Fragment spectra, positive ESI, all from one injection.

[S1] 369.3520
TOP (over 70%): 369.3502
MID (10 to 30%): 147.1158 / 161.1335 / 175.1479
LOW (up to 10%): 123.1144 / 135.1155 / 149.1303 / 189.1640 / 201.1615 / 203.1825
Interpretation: Ion formula C27H45+; adduct and structure open. It comes off at 13.5 min.

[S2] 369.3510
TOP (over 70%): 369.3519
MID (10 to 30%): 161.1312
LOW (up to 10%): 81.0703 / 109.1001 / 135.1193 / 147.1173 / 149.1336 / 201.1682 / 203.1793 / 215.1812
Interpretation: Ion formula C27H45+; adduct and structure open. It comes off at 13.4 min.

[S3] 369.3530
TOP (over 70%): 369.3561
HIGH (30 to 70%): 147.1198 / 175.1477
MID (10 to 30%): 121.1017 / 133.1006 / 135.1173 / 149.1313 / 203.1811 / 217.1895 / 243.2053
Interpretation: Fragments with one fitting formula: 135.1173 C10H15+, 133.1006 C10H13+, 121.1017 C9H13+. It comes off at 13.6 min.

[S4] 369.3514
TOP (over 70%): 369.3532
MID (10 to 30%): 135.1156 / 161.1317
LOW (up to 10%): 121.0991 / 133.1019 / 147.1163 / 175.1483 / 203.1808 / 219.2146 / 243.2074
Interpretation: Ion formula C27H45+; adduct and structure open. A better scan would help confirm this. It comes off at 13.4 min.

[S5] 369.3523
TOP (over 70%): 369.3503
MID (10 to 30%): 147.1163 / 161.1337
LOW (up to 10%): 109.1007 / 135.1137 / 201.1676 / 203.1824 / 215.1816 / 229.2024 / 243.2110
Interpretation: Ion formula C27H45+; adduct and structure open. A better scan would help confirm this. It comes off at 13.4 min.

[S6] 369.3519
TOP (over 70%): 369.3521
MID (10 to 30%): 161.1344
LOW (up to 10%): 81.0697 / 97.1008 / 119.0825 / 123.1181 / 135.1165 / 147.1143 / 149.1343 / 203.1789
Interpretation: Ion formula C27H45+; adduct and structure open. It comes off at 13.4 min.

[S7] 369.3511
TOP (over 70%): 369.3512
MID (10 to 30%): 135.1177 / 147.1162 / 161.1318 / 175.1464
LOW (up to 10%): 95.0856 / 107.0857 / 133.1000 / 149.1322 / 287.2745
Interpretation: Ion formula C27H45+; adduct and structure open. It comes off at 13.5 min.

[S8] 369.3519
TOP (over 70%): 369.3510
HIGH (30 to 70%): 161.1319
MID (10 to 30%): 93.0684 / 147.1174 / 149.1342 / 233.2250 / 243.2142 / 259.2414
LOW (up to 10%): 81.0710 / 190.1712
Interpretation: Ion formula C27H45+; adduct and structure open. It comes off at 13.6 min.

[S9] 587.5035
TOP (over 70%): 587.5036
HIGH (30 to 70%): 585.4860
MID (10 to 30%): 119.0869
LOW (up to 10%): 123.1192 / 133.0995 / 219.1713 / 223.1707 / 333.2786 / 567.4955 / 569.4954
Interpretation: Ion formula probably C38H67O4+. It comes off at 13.5 min.

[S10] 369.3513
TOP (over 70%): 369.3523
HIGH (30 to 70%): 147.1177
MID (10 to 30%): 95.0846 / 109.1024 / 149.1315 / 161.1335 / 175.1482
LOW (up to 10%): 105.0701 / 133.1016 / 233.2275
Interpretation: Ion formula C27H45+; adduct and structure open. It comes off at 13.4 min.

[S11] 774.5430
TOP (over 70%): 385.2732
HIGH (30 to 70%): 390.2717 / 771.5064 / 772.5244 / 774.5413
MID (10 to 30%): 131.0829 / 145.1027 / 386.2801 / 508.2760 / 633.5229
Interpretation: Ion formula C45H77NO7P+; adduct and structure open. It comes off at 13.4 min.

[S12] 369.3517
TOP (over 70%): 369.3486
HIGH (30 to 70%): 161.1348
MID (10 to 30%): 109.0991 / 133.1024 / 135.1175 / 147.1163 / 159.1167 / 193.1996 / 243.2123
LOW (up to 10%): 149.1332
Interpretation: Fragments with one fitting formula: 159.1167 C12H15+, 147.1163 C11H15+. It comes off at 13.6 min.

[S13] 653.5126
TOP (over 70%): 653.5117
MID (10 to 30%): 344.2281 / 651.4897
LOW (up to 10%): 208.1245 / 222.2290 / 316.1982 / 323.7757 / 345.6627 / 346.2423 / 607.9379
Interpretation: Ion formula probably C40H70NaO5+. Another ion of the same compound would help confirm this. It comes off at 13.6 min.

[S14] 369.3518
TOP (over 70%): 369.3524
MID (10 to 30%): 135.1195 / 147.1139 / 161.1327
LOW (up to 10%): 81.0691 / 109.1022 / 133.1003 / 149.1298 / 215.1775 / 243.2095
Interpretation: Ion formula C27H45+; adduct and structure open. It comes off at 13.4 min.

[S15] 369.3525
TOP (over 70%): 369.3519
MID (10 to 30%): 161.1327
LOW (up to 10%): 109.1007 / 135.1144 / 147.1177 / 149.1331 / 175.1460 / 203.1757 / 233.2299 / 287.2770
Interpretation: Ion formula C27H45+; adduct and structure open. A better scan would help confirm this. It comes off at 13.5 min.

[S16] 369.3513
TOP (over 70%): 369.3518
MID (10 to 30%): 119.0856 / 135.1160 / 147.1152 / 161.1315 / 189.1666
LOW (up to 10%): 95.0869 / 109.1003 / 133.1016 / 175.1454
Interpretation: Ion formula C27H45+; adduct and structure open. It comes off at 13.4 min.

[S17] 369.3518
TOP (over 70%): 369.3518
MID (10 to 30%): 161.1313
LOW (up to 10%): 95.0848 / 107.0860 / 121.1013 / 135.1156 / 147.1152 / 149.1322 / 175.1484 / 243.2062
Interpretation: Ion formula C27H45+; adduct and structure open. It comes off at 13.5 min.

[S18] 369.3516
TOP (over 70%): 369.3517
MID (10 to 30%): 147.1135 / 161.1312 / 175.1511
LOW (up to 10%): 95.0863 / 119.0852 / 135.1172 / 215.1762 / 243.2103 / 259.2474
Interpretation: Ion formula C27H45+; adduct and structure open. A better scan would help confirm this. It comes off at 13.3 min.

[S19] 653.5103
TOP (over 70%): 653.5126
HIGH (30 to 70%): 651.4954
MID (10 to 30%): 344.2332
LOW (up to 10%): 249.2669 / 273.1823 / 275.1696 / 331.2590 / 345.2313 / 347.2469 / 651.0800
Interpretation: Ion formula probably C40H70NaO5+. Another ion of the same compound would help confirm this. It comes off at 13.6 min.

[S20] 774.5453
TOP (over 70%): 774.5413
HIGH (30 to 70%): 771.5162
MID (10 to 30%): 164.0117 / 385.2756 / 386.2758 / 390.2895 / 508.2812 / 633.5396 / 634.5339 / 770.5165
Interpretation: Ion formula probably C45H77NO7P+. A better scan would help confirm this. It comes off at 13.4 min.

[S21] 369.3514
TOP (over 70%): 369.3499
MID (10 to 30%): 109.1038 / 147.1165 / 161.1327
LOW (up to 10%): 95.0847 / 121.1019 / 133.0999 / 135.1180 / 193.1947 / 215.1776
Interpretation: Ion formula C27H45+; adduct and structure open. It comes off at 13.5 min.

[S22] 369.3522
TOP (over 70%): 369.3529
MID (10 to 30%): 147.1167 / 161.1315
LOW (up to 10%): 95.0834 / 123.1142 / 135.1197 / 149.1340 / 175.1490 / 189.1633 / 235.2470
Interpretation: Ion formula C27H45+; adduct and structure open. A better scan would help confirm this. It comes off at 13.5 min.

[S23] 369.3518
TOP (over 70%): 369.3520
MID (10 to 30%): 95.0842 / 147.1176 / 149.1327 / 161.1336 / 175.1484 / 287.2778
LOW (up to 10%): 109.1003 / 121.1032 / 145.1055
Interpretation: Ion formula C27H45+; adduct and structure open. It comes off at 13.4 min.

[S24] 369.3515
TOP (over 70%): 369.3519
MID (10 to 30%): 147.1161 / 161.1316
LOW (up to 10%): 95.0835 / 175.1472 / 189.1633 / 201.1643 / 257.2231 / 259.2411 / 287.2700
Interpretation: Ion formula C27H45+; adduct and structure open. It comes off at 13.5 min.

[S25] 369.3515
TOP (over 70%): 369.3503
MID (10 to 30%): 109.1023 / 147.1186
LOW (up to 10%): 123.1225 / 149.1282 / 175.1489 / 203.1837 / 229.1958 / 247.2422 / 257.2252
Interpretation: Ion formula C27H45+; adduct and structure open. It comes off at 13.5 min.

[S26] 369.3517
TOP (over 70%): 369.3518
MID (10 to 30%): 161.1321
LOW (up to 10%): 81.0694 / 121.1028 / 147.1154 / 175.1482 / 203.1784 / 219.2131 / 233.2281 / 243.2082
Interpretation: Ion formula C27H45+; adduct and structure open. It comes off at 13.5 min.

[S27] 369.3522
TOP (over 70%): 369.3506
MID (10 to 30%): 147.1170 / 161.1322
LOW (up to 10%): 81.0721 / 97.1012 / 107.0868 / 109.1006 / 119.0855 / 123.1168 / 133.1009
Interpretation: Ion formula C27H45+; adduct and structure open. It comes off at 13.4 min.

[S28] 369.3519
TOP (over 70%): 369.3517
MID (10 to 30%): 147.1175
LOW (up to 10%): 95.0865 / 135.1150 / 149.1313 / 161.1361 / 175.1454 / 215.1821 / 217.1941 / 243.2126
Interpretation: Tentatively Cholesterol, CC(C)CCCC(C)C1CCC2C3CC=C4CC(O)CCC4(C)C3CCC12C or a related isomer (C27H46O, [M+H-H2O]+). It comes off at 13.5 min.

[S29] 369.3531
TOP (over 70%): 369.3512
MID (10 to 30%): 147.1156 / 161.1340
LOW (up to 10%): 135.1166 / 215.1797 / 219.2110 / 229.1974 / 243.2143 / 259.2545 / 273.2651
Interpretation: Ion formula C27H45+; adduct and structure open. A better scan would help confirm this. It comes off at 13.5 min.

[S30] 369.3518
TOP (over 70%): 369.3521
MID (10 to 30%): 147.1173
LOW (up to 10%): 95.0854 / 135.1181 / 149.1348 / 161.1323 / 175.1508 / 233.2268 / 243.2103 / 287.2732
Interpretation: Ion formula C27H45+; adduct and structure open. It comes off at 13.5 min.

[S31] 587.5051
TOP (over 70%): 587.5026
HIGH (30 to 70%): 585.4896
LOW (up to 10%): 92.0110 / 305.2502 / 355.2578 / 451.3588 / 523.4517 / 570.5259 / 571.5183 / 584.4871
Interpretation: Ion formula probably C38H67O4+. A better scan would help confirm this. It comes off at 13.6 min.

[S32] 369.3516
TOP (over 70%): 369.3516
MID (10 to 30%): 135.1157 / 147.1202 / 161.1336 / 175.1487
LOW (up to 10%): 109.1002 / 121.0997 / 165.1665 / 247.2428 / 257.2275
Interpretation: Ion formula C27H45+; adduct and structure open. A better scan would help confirm this. It comes off at 13.4 min.

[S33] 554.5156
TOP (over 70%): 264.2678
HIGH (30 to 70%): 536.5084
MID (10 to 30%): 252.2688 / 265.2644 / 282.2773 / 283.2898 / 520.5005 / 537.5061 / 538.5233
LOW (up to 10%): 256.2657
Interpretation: Likely the lipid Cer 34:1;O3 (C34H67NO4, [M+H]+). It comes off at 13.3 min.

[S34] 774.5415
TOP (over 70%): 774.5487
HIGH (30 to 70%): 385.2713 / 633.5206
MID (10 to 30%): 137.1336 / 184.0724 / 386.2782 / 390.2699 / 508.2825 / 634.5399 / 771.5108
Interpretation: Mass differences fit C2H8NO4P to 633.5206. It comes off at 13.4 min.

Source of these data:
Organism: Mus musculus
Mass spectrometer: maXis
Preparation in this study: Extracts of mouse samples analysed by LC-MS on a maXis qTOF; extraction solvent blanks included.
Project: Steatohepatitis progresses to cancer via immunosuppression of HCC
Keywords: HCC, NAFLD, NASH
